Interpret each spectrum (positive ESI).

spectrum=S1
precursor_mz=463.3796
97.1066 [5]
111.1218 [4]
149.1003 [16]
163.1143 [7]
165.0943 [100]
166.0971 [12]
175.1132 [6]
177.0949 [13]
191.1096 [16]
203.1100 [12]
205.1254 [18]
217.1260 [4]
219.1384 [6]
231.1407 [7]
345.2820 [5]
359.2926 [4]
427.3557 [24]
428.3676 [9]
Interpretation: The ion is C29H51O4+. This ion alone may not settle the call. Some main peaks are unassigned, so the spectrum may be mixed. tR 499 s.

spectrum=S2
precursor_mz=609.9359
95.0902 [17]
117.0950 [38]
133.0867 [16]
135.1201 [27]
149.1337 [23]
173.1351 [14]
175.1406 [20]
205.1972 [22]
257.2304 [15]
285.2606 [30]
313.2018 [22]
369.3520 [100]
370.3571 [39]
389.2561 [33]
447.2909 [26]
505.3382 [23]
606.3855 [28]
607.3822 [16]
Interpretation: No confident match or formula. tR 506 s.

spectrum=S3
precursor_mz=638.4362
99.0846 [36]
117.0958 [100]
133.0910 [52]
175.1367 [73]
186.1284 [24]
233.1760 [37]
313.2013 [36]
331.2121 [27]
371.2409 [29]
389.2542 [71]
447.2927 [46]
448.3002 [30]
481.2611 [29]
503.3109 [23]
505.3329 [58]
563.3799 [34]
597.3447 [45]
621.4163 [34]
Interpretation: Losses from the precursor: NH3 to 621.4163. tR 527 s.

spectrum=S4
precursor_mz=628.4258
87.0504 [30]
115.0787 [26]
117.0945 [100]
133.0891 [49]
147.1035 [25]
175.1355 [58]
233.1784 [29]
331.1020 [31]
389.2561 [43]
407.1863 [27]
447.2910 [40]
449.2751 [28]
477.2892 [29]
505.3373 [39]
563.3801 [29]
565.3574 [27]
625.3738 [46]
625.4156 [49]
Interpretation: Reads as siloxane background ion. This scan alone may not settle the call. tR 538 s.

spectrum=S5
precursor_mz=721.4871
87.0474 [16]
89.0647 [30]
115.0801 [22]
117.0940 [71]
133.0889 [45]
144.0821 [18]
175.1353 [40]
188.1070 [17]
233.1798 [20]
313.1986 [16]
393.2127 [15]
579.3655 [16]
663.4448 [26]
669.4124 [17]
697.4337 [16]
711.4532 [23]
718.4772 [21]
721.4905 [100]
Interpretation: Best ion formula, uncertain: C39H70NaO10+. This spectrum alone may not be enough to confirm it. Some main peaks are unassigned, so the spectrum may be mixed. tR 540 s.

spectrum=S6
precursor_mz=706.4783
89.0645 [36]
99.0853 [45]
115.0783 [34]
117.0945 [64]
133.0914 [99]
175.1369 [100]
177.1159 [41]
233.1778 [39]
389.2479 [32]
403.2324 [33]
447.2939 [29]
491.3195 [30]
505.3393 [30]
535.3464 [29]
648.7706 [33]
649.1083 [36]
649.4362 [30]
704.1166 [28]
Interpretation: Best ion formula, uncertain: C36H68NO12+. This spectrum alone may not be enough to confirm it. tR 543 s.

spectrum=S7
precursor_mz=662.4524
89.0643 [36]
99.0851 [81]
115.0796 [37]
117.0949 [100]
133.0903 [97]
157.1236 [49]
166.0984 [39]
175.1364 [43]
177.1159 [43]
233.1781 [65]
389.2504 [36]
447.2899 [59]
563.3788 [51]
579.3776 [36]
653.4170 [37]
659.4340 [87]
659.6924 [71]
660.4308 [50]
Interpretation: Best ion formula, uncertain: C34H64NO11+. This spectrum alone may not be enough to confirm it. tR 546 s.

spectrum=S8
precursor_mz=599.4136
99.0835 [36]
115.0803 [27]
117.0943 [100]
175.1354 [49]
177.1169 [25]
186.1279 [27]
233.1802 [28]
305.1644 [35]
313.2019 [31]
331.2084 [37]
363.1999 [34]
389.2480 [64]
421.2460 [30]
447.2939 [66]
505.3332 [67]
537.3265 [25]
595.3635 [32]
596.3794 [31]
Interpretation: Unassigned. tR 546 s.

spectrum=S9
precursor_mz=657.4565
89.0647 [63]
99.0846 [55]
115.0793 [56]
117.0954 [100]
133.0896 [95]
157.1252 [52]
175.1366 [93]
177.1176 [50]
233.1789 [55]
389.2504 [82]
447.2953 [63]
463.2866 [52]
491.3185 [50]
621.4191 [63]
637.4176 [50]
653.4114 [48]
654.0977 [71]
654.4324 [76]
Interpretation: Best ion formula, uncertain: C34H66NaO10+. This spectrum alone may not be enough to confirm it. Some main peaks are unassigned, so the spectrum may be mixed. tR 573 s.

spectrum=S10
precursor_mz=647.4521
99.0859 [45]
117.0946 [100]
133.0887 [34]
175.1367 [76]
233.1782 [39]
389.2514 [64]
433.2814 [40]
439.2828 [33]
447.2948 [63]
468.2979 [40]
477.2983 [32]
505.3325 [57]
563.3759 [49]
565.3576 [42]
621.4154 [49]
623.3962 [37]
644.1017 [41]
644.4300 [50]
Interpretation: Best ion formula, uncertain: C36H64NaO8+. This spectrum alone may not be enough to confirm it. Some main peaks are unassigned, so the spectrum may be mixed. tR 588 s.

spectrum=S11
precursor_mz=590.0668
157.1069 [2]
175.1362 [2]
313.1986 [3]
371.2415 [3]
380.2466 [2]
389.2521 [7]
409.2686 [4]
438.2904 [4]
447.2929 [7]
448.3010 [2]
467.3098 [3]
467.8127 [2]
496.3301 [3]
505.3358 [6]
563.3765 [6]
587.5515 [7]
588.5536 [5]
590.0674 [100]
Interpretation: Reads as inorganic or metal-containing ion. This scan alone may not settle the call. tR 605 s.

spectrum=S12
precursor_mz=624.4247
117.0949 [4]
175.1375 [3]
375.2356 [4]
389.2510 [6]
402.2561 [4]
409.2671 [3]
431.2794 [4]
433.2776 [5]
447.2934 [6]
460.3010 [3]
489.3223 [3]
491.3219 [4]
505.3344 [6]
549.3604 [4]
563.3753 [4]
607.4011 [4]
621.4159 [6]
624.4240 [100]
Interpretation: Losses from the precursor: NH3 to 607.4011. Tentative formulas, best first: C31H63NO9P+ 0.51. If C31H63NO9P+: fragments: 607.4011 C31H60O9P+, 563.3753 C29H56O8P+, 549.3604 C28H54O8P+, 505.3344 C26H50O7P+, 489.3223 C22H50O9P+, 447.2934 C23H44O6P+, 433.2776 C22H42O6P+, 431.2794 C19H44O8P+, 375.2356 C19H36O5P+. tR 611 s.

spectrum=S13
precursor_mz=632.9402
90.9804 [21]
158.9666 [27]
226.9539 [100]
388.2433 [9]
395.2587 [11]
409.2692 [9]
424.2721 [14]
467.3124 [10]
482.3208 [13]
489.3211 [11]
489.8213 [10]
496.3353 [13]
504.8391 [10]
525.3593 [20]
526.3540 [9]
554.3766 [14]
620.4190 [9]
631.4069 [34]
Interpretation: Reads as inorganic or metal-containing ion. This scan alone may not settle the call. tR 712 s.

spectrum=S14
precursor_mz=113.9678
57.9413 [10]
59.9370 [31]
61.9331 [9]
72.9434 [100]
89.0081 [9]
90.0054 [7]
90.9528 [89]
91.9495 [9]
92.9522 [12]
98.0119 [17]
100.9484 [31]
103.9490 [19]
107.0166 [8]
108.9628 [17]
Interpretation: Reads as inorganic or metal-containing ion. tR 746 s.

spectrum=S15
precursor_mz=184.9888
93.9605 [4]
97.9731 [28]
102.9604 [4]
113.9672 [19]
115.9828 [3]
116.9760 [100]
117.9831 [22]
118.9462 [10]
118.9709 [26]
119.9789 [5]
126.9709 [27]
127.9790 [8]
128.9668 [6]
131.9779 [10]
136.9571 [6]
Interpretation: Reads as inorganic or metal-containing ion. tR 747 s.

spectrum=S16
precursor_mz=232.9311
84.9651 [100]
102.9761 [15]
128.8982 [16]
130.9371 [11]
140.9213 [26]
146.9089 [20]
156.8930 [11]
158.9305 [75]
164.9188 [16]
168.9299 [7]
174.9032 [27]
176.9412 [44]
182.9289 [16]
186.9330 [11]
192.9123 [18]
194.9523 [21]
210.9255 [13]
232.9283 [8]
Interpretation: Reads as inorganic or metal-containing ion. tR 750 s.

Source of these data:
Organism: Mus musculus
MS platform: impact
Material: feces
Treatment: uninfected control
Extract: 50% methanol
Method: LC-MS C18 positive ESI, maXis Impact
Latitude and longitude as deposited: 32.84 N, 117.26 W
Infection phase: post
Time: day 3 post-infection
Health: healthy
